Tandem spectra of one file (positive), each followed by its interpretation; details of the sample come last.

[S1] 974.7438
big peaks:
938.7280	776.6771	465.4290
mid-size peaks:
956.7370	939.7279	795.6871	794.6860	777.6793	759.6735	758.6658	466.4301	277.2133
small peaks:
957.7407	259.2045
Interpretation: Probably Hex2Cer 42:1;O2, C54H103NO13, as [M+H]+. Confidence 0.74. RT 791 s.
Peak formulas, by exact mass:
  956.7370 = C54H102NO12+ loss of H2O
  938.7280 = C54H100NO11+ loss of 2 H2O
  794.6860 = C48H92NO7+
  776.6771 = C48H90NO6+
  759.6735 = C45H91O8+
  465.4290 = C30H57O3+
  277.2133 = C18H29O2+
  259.2045 = C18H27O+

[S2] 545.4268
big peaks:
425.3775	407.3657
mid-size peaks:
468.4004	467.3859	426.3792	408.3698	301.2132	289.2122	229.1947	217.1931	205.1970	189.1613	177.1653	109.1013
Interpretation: No formula scored well. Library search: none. RT 840 s.

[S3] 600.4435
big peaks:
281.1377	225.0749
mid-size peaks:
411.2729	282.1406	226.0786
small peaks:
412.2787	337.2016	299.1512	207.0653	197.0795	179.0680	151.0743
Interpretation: Ion formula probably C33H62NO8+. Confidence 0.66. RT 853 s.
Peak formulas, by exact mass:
  411.2729 = C23H39O6+
  281.1377 = C15H21O5+
  225.0749 = C11H13O5+
  207.0653 = C11H11O4+
  197.0795 = C10H13O4+
  179.0680 = C10H11O3+

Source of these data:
Organism: Euphorbia fiherenensis
MS platform: Maxis II q-TOF
Preparation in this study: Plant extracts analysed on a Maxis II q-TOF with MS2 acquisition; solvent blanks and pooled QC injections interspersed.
Material: trunk
Data set: Various plant parts
